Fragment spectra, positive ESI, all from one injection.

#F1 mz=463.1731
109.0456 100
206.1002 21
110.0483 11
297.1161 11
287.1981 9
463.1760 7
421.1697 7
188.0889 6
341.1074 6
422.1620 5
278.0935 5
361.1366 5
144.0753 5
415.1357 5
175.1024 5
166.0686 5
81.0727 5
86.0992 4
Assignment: [M+H]+ of C20H23FN6O6, probably CC(=O)NNC(=O)C(=O)NC(C)(C)c1nc(C(=O)NCc2ccc(F)cc2)c(O)c(=O)n1C. Eluted at 4.8 min.
Peak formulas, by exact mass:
- m/z 109.0456 C7H6F+ fluorobenzyl
- m/z 415.1357 C18H19N6O6+ loss of C2H5F
- m/z 463.1760 C20H24FN6O6+ precursor
Possible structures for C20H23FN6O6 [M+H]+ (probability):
- CC(=O)NNC(=O)C(=O)NC(C)(C)c1nc(C(=O)NCc2ccc(F)cc2)c(O)c(=O)n1C, p=0.73
- other, p=0.27

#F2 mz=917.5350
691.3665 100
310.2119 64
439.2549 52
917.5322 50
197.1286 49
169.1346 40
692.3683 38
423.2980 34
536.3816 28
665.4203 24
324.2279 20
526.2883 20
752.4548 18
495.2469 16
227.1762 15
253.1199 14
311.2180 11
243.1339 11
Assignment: Ion formula probably C45H73N8O12+. Eluted at 4.8 min.
Peak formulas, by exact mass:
- m/z 169.1346 C9H17N2O+
- m/z 197.1286 C10H17N2O2+
- m/z 227.1762 C12H23N2O2+
- m/z 243.1339 C11H19N2O4+
- m/z 253.1199 C13H13N6+
- m/z 310.2119 C16H28N3O3+
- m/z 324.2279 C17H30N3O3+
- m/z 691.3665 C33H51N6O10+
- m/z 752.4548 C36H62N7O10+
- m/z 917.5322 C45H73N8O12+ precursor

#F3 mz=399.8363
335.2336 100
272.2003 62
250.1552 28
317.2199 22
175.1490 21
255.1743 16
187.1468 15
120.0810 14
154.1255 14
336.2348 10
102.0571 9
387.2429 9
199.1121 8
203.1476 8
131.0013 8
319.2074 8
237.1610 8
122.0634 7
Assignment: By mass alone: 120.0810 C8H10N+. Eluted at 4.9 min.

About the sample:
Organism or sample type: Homo sapiens
Instrument: maXis
Study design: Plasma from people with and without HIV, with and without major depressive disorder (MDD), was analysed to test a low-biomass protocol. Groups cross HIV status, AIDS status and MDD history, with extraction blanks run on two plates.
Material: blood plasma
Clinical group: HIV+, Current MDD
Mdd onset: After HIV
Title: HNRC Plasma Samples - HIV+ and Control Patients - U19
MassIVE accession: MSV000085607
